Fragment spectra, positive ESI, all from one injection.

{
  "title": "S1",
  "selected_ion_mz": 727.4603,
  "ions": [[133.0871, 1, "C6H13O3+"], [247.2040, 1], [725.4468, 1], [727.4594, 100, "C37H68NaO12+ precursor"]]
}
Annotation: Likely formula C37H68O12 ([M+Na]+, ion C37H68NaO12+). This ion alone may not settle the call. Retention 382 s.

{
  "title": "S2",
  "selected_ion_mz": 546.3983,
  "ions": [[119.0845, 3], [121.0655, 48, "C8H9O+"], [122.0695, 3], [133.0869, 39], [135.0786, 4, "C9H11O+"], [145.1023, 2], [147.0818, 20, "C10H11O+"], [149.0954, 12, "C10H13O+"], [163.0748, 2], [163.1108, 6, "C11H15O+"], [165.0919, 37, "C10H13O2+"], [166.0897, 3], [167.1089, 2], [177.1148, 12], [191.1065, 4, "C12H15O2+"], [193.1250, 2], [209.1179, 19, "C12H17O3+"], [210.1226, 3], [211.1322, 2], [221.1365, 4], [245.1946, 3], [247.2043, 100, "C17H27O+"], [248.2073, 19], [273.2190, 3], [291.2297, 65, "C19H31O2+"], [292.2357, 13], [315.1791, 4, "C16H27O6+"], [317.2413, 2], [335.2596, 5], [341.3075, 2], [359.2015, 3], [403.2332, 16, "C20H35O8+"], [404.2329, 3], [487.2798, 3], [529.3673, 8, "C29H53O8+"], [530.3760, 4]]
}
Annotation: [M+NH4]+ of C29H52O8; a weak lead is CCCCCCCCCc1ccc(OCCOCCOCCOCCOCCOCCOCCO)cc1 or something close to it. Retention 391 s.
Candidates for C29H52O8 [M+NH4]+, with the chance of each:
  CCCCCCCCCc1ccc(OCCOCCOCCOCCOCCOCCOCCO)cc1: 0.21
  CCCCCCC(C)(C)c1ccc(OCCOCCOCCOCCOCCOCCOCCO)cc1: 0.17
  other: 0.62

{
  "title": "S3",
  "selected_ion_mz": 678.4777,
  "ions": [[121.0660, 20, "C8H9O+"], [122.0706, 5], [133.0866, 70, "C6H13O3+"], [134.0911, 4], [135.0830, 9], [147.0830, 20], [148.0816, 3], [149.0975, 17, "C10H13O+"], [163.1121, 10, "C11H15O+"], [165.0917, 29, "C10H13O2+"], [166.0924, 4], [175.1017, 6], [177.1128, 32, "C8H17O4+"], [178.1180, 4], [191.1069, 8, "C12H15O2+"], [193.1183, 6], [207.1387, 4], [209.1174, 14, "C12H17O3+"], [211.1298, 5], [221.1390, 14, "C10H21O5+"], [235.1319, 3], [245.1863, 3], [247.2053, 94, "C17H27O+"], [248.2074, 12], [255.1585, 4, "C14H23O4+"], [261.2196, 5, "C18H29O+"], [273.2195, 16, "C19H29O+"], [289.2548, 4], [291.2299, 100, "C19H31O2+"], [292.2347, 19], [317.2475, 6, "C21H33O2+"], [335.2563, 14, "C21H35O3+"], [535.3087, 5, "C26H47O11+"], [661.4532, 14, "C35H65O11+"], [662.4529, 7, "C34H64NO11+"], [678.4792, 13, "C35H68NO11+ precursor"]]
}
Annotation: [M+NH4]+ of C35H64O11; a weak lead is CCCCCCCCCc1ccc(OCCOCCOCCOCCOCCOCCOCCOCCOCCOCCO)cc1 or something close to it. Retention 392 s.
Candidates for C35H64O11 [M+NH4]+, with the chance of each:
  CCCCCCCCCc1ccc(OCCOCCOCCOCCOCCOCCOCCOCCOCCOCCO)cc1: 0.27
  CCCCCCC(C)(C)c1ccc(OCCOCCOCCOCCOCCOCCOCCOCCOCCOCCO)cc1: 0.16
  CC(C)CC(C)CC(C)c1ccc(OCCOCCOCCOCCOCCOCCOCCOCCOCCOCCO)cc1: 0.04
  other: 0.53

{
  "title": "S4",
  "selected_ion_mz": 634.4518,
  "ions": [[119.0488, 3], [121.0652, 33, "C8H9O+"], [122.0678, 5], [133.0864, 55, "C6H13O3+"], [134.0912, 4], [135.0818, 15, "C9H11O+"], [147.0812, 27, "C10H11O+"], [148.0815, 4], [149.0964, 20, "C10H13O+"], [163.1123, 7, "C11H15O+"], [165.0898, 32, "C10H13O2+"], [175.1133, 5, "C12H15O+"], [177.0739, 3], [177.1118, 26, "C8H17O4+"], [178.1154, 4], [191.1050, 8, "C12H15O2+"], [193.1220, 8, "C12H17O2+"], [209.0847, 3], [209.1193, 19], [210.1193, 4], [211.1306, 4, "C12H19O3+"], [221.1423, 7], [245.1911, 3], [247.2056, 100, "C17H27O+"], [248.2063, 17], [273.2184, 7, "C19H29O+"], [283.1786, 4], [289.2496, 5, "C20H33O+"], [291.2283, 88, "C19H31O2+"], [292.2336, 16], [297.1673, 3], [335.2622, 9], [336.2611, 3], [491.2803, 7, "C24H43O10+"], [617.4267, 9, "C33H61O10+"], [634.4431, 6]]
}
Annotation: Tentatively Nonoxynol-9, CCCCCCCCCc1ccc(OCCOCCOCCOCCOCCOCCOCCOCCOCCO)cc1 (C33H60O10, [M+NH4]+). Retention 393 s.
Candidates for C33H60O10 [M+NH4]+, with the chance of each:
  Nonoxynol-9, CCCCCCCCCc1ccc(OCCOCCOCCOCCOCCOCCOCCOCCOCCO)cc1: 0.52
  CCC(C)CCC(CC)c1ccc(OCCOCCOCCOCCOCCOCCOCCOCCOCCO)cc1: 0.07
  CCC(C)CC(C)(CC)c1ccc(OCCOCCOCCOCCOCCOCCOCCOCCOCCO)cc1: 0.06
  CCCCCCC(C)(C)c1ccc(OCCOCCOCCOCCOCCOCCOCCOCCOCCO)cc1: 0.05
  other: 0.30

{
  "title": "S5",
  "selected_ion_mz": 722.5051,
  "ions": [[121.0658, 12, "C8H9O+"], [133.0858, 73, "C6H13O3+"], [134.0885, 6], [135.0823, 12], [147.0809, 25, "C10H11O+"], [149.0984, 15], [163.1127, 12, "C11H15O+"], [165.0912, 27, "C10H13O2+"], [167.1039, 4], [175.0997, 11], [177.1109, 38, "C8H17O4+"], [178.1114, 6], [184.0758, 15, "C12H10NO+"], [191.1062, 12, "C12H15O2+"], [193.1206, 9, "C12H17O2+"], [209.1211, 12], [211.1319, 4, "C12H19O3+"], [221.1389, 6, "C10H21O5+"], [245.1897, 5, "C17H25O+"], [247.2069, 92, "C17H27O+"], [248.2121, 16], [249.2204, 5, "C17H29O+"], [261.2247, 8], [273.2140, 9], [289.2480, 7], [291.2309, 100, "C19H31O2+"], [292.2340, 12], [293.2457, 4], [305.2318, 4], [317.2377, 7], [327.2035, 5], [335.2594, 11, "C21H35O3+"], [510.2854, 4], [705.4691, 10, "C37H69O12+"], [706.4897, 4], [722.5035, 14, "C37H72NO12+ precursor"]]
}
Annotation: [M+NH4]+ of C37H68O12; a weak lead is CCCCCCCCCc1ccc(OCCOCCOCCOCCOCCOCCOCCOCCOCCOCCOCCO)cc1 or something close to it. Likely class: Phenol ethers. Retention 393 s.
Candidates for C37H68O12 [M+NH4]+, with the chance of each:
  CCCCCCCCCc1ccc(OCCOCCOCCOCCOCCOCCOCCOCCOCCOCCOCCO)cc1: 0.39
  CCCCCCC(C)(C)c1ccc(OCCOCCOCCOCCOCCOCCOCCOCCOCCOCCOCCO)cc1: 0.05
  CCC(C)CCC(CC)c1ccc(OCCOCCOCCOCCOCCOCCOCCOCCOCCOCCOCCO)cc1: 0.05
  CCCCCC(C)(CC)c1ccc(OCCOCCOCCOCCOCCOCCOCCOCCOCCOCCOCCO)cc1: 0.04
  other: 0.47

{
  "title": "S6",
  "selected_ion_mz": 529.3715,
  "ions": [[98.9851, 7], [104.1092, 7], [106.0487, 10], [107.0852, 6, "C8H11+"], [119.0542, 8], [119.0905, 14], [121.0658, 88, "C8H9O+"], [122.0723, 8], [133.0852, 25], [135.0805, 17, "C9H11O+"], [135.1204, 10], [136.0689, 10], [147.0666, 15, "C6H11O4+"], [147.0836, 24], [149.0969, 38, "C10H13O+"], [163.0801, 8], [163.1134, 15, "C11H15O+"], [165.0610, 8], [165.0922, 24, "C10H13O2+"], [177.0940, 7], [177.1246, 15], [184.0751, 8], [193.1190, 12], [207.1374, 7, "C13H19O2+"], [209.1150, 6, "C12H17O3+"], [210.1242, 7], [247.0635, 10], [247.2074, 100, "C17H27O+"], [248.2112, 24], [291.2227, 47], [292.2267, 10], [341.2986, 25], [342.2754, 10], [342.3090, 15], [463.3015, 6, "C27H43O6+"], [473.2983, 44]]
}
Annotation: Best ion formula, uncertain: C29H53O8+. Retention 395 s.
Candidates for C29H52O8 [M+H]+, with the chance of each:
  CCCCCCCCCc1ccc(OCCOCCOCCOCCOCCOCCOCCO)cc1: 0.15
  CCCCCCC(C)(C)c1ccc(OCCOCCOCCOCCOCCOCCOCCO)cc1: 0.03
  CCCCCCCCCc1ccccc1OCCOCCOCCOCCOCCOCCOCCO: 0.03
  other: 0.79

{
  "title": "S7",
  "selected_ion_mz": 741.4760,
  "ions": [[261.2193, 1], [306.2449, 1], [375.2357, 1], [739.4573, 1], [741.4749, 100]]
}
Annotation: Best ion formula, uncertain: C38H70NaO12+. This ion alone may not settle the call. Retention 396 s.

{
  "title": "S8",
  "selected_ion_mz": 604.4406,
  "ions": [[119.0787, 5], [121.0641, 29, "C8H9O+"], [133.0858, 73], [135.0772, 9], [147.0824, 22], [149.1015, 8], [150.0696, 5], [163.1131, 9, "C11H15O+"], [165.0924, 71, "C10H13O2+"], [166.0971, 15], [167.1074, 7, "C10H15O2+"], [177.1120, 26], [189.1263, 5, "C13H17O+"], [191.1033, 12], [193.1272, 5], [199.0174, 6], [207.1407, 7], [209.1172, 17, "C12H17O3+"], [221.1382, 12], [222.1323, 5, "C9H20NO5+"], [235.1304, 10, "C14H19O3+"], [259.2141, 6], [261.1730, 6], [261.2209, 100, "C18H29O+"], [262.2231, 21], [275.2391, 6, "C19H31O+"], [287.2414, 7], [303.2625, 5], [305.2474, 81, "C20H33O2+"], [306.2484, 29], [341.3026, 10, "C21H41O3+"], [342.2888, 5], [447.2534, 11, "C22H39O9+"], [587.4194, 13, "C32H59O9+"], [588.4117, 7, "C31H58NO9+"], [604.4387, 5, "C32H62NO9+ precursor"]]
}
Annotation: Likely formula C32H58O9 ([M+NH4]+, ion C32H62NO9+). Retention 401 s.
Candidates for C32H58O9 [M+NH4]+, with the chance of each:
  CCCCCCCCCCc1ccc(OCCOCCOCCOCCOCCOCCOCCOCCO)cc1 (in silico): 0.07
  CCCCCCCC(C)(C)c1ccc(OCCOCCOCCOCCOCCOCCOCCOCCO)cc1 (in silico): 0.04
  other: 0.89

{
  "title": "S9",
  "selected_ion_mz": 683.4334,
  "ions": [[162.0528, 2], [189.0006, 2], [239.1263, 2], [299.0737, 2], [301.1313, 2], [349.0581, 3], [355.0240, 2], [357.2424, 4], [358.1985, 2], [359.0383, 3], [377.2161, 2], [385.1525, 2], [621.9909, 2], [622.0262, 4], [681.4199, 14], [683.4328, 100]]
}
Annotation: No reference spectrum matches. Formula candidates: C37H63O11+ 0.12. Retention 415 s.

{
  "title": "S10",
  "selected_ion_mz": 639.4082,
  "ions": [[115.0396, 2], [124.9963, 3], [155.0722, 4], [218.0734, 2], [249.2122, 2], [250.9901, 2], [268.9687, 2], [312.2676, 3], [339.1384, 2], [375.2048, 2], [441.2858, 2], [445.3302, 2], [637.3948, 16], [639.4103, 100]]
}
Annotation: Best ion formula, uncertain: C33H60NaO10+. This ion alone may not settle the call. Retention 417 s.

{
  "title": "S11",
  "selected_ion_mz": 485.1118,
  "ions": [[105.1114, 4], [121.0645, 6], [124.9979, 3], [145.0809, 3], [147.0781, 3, "C8H12NaO+"], [201.9528, 3], [223.0574, 4], [225.0448, 13], [226.0462, 8], [226.9315, 3], [227.0428, 11], [228.9785, 3], [247.2017, 5], [263.0458, 31], [299.0536, 4], [300.0421, 4], [300.0638, 6], [301.0267, 5], [301.0570, 13], [302.0556, 6], [319.1076, 43], [337.1062, 3], [360.1475, 4], [363.8626, 3], [375.0851, 7], [375.1671, 45], [376.1642, 8], [424.2747, 3], [431.2151, 4], [485.1079, 100, "C23H21F3N2NaO3S+ precursor"]]
}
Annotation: Best ion formula, uncertain: C23H21F3N2NaO3S+. This ion alone may not settle the call. Retention 422 s.

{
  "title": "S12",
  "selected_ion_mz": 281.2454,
  "ions": [[95.0879, 71], [96.0897, 10], [97.0690, 11], [97.1023, 31, "C7H13+"], [105.0711, 79, "C8H9+"], [107.0861, 62, "C8H11+"], [109.1026, 75, "C8H13+"], [111.0801, 22, "C7H11O+"], [111.1163, 21, "C8H15+"], [119.0857, 90, "C9H11+"], [121.1034, 58], [123.1102, 24], [133.1018, 100, "C10H13+"], [134.1064, 12], [135.1171, 33, "C10H15+"], [137.0950, 12, "C9H13O+"], [137.1342, 14], [147.1168, 87, "C11H15+"], [148.1219, 11], [149.0239, 13], [149.1342, 37], [151.1144, 20], [161.1327, 80], [163.1478, 15, "C12H19+"], [165.1276, 19, "C11H17O+"], [175.1490, 61], [177.1662, 10], [179.1422, 16, "C12H19O+"], [179.1808, 14, "C13H23+"], [189.1647, 34], [193.1571, 15, "C13H21O+"], [203.1826, 15], [219.2111, 20, "C16H27+"], [221.2234, 22, "C16H29+"], [245.2255, 48, "C18H29+"], [263.2408, 20]]
}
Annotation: Best ion formula, uncertain: C18H33O2+. This scan alone may not settle the call. Retention 431 s.

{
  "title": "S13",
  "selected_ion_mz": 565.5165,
  "ions": [[95.0883, 26], [97.0436, 10], [97.0653, 12, "C6H9O+"], [97.0974, 11], [105.0323, 13, "C7H5O+"], [107.0898, 14], [109.1029, 30, "C8H13+"], [111.0804, 12, "C7H11O+"], [111.1158, 11, "C8H15+"], [121.1010, 22, "C9H13+"], [123.1108, 18], [125.0944, 16, "C8H13O+"], [135.1135, 40], [137.1333, 15, "C10H17+"], [139.1137, 29], [149.0618, 71], [149.1308, 36, "C11H17+"], [150.0619, 12], [151.1460, 13, "C11H19+"], [153.1331, 11], [163.1468, 31, "C12H19+"], [165.1610, 15], [168.1500, 11], [177.1615, 20, "C13H21+"], [181.1638, 11], [185.1483, 13], [215.0676, 15], [231.0630, 11], [247.1989, 11], [247.2411, 83, "C18H31+"], [265.2512, 100, "C18H33O+"], [266.2534, 19], [278.0770, 10], [292.0831, 13], [441.1924, 33], [563.0981, 12]]
}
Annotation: Best ion formula, uncertain: C36H69O4+. Retention 455 s.

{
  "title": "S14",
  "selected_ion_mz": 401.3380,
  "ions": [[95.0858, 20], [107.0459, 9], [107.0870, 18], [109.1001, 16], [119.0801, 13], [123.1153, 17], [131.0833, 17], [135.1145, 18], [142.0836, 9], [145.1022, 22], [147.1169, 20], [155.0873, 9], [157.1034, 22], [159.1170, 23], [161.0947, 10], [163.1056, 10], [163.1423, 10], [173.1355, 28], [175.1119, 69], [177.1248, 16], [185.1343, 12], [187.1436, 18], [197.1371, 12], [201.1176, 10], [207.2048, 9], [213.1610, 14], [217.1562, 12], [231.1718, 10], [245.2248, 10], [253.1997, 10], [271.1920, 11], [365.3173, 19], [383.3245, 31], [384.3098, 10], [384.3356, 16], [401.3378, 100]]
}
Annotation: The ion is C27H45O2+. Retention 479 s.

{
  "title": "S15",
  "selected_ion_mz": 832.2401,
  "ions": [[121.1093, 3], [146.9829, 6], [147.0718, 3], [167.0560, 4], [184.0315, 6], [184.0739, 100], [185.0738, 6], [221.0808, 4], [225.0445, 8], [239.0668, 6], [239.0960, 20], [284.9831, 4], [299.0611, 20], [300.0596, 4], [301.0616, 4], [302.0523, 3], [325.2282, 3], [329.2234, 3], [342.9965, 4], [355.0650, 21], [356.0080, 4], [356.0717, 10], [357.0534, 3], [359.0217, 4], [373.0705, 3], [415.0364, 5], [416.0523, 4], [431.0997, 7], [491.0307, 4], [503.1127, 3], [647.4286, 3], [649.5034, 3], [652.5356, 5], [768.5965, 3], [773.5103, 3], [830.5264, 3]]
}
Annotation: Likely siloxane background ion. Retention 484 s.

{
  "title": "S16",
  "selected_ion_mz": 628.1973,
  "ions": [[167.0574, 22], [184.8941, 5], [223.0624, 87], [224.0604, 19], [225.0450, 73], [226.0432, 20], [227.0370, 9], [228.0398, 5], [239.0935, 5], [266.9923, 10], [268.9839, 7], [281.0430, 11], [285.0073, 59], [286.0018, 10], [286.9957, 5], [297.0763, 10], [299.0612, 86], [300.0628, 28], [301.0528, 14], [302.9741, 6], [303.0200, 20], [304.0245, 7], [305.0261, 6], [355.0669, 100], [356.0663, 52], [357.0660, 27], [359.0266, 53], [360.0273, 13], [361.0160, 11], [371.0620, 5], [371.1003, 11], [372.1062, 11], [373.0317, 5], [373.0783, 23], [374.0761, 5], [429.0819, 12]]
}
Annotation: Likely siloxane background ion. Retention 486 s.

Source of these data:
Source given for the study: animalia
Instrument: maXis
Preparation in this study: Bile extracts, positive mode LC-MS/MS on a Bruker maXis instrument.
Material: bile
Method: positive mode LC-MS/MS, maXis
Title: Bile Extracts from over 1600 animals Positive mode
